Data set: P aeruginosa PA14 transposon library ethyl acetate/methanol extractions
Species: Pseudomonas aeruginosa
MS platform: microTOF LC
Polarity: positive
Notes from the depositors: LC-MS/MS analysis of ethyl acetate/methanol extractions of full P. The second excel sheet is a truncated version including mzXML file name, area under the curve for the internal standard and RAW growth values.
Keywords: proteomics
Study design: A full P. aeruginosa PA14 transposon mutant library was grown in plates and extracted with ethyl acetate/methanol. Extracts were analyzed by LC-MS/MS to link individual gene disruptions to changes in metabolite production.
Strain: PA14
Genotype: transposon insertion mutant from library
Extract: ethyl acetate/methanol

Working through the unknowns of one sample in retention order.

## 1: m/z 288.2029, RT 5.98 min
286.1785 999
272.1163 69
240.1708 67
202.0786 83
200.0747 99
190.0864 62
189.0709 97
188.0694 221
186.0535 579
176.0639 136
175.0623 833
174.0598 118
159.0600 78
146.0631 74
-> Probably not a sample metabolite as such: calcium adduct ion, CaC17H30N+.

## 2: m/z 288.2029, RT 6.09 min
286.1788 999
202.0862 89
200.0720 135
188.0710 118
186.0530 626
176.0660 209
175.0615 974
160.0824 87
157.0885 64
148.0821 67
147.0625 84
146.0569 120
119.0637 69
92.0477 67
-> Probably not a sample metabolite as such: calcium adduct ion, CaC17H30N+.

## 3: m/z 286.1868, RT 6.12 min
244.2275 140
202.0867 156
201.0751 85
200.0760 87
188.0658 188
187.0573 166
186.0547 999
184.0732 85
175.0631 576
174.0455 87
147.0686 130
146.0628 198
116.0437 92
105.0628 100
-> Probably not a sample metabolite as such: calcium adduct ion, CaC15H29NNa+.

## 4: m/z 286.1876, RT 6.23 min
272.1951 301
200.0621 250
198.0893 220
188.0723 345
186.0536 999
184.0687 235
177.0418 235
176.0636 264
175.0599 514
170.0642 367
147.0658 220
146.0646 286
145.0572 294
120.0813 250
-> Probably not a sample metabolite as such: calcium adduct ion, CaC17H28N+. This scan alone may not settle the call.

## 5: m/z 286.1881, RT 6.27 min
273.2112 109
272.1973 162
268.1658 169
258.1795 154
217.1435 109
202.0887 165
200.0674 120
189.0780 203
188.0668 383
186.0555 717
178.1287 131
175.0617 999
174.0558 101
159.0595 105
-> Probably not a sample metabolite as such: calcium adduct ion, CaC17H28N+. This scan alone may not settle the call.

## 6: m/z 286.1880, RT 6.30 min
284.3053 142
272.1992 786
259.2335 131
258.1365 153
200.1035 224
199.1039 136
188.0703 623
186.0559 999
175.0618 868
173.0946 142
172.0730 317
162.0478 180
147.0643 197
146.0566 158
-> Probably not a sample metabolite as such: calcium adduct ion, CaC17H28N+. This scan alone may not settle the call.

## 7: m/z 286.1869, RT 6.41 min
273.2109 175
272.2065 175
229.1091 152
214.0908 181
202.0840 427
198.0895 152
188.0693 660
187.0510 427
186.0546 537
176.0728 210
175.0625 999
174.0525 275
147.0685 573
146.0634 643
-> Probably not a sample metabolite as such: calcium adduct ion, CaC17H28N+. This scan alone may not settle the call.

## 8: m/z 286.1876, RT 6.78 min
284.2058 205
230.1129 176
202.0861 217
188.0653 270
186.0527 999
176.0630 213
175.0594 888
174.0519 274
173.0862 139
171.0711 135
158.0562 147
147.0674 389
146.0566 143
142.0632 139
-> Probably not a sample metabolite as such: calcium adduct ion, CaC15H29NNa+.

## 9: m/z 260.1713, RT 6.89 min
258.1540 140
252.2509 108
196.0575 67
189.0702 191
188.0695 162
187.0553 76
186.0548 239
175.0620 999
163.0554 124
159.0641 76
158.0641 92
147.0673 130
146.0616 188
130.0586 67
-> Probably not a sample metabolite as such: calcium adduct ion, CaC15H26N+. This scan alone may not settle the call.

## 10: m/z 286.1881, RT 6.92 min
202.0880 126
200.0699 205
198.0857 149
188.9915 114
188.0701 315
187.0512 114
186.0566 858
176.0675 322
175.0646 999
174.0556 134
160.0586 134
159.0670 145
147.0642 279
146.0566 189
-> Probably not a sample metabolite as such: calcium adduct ion, CaC17H28N+. This scan alone may not settle the call.

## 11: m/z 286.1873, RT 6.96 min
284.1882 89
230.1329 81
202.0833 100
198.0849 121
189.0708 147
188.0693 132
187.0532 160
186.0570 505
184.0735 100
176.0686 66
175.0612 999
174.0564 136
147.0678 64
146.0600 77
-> Probably not a sample metabolite as such: calcium adduct ion, CaC15H29NNa+.

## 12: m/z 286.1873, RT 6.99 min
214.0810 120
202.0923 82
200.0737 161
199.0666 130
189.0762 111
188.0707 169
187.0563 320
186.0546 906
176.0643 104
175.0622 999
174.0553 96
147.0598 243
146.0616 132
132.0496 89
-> Probably not a sample metabolite as such: calcium adduct ion, CaC17H28N+. This scan alone may not settle the call.

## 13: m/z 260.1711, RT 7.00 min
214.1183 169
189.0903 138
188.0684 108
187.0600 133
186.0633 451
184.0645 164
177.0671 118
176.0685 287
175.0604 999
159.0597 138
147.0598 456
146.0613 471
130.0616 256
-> Probably not a sample metabolite as such: calcium adduct ion, CaC15H26N+. This scan alone may not settle the call.

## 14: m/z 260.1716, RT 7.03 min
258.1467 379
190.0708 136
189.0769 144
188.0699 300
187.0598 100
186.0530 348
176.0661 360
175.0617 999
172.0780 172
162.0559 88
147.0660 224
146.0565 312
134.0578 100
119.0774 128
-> Probably not a sample metabolite as such: calcium adduct ion, CaC15H26N+. This scan alone may not settle the call.

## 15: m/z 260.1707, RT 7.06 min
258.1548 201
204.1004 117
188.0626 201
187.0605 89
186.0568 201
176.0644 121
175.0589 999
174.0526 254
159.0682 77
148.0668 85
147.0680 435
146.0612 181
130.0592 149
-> Probably not a sample metabolite as such: calcium adduct ion, CaC15H26N+. This scan alone may not settle the call.
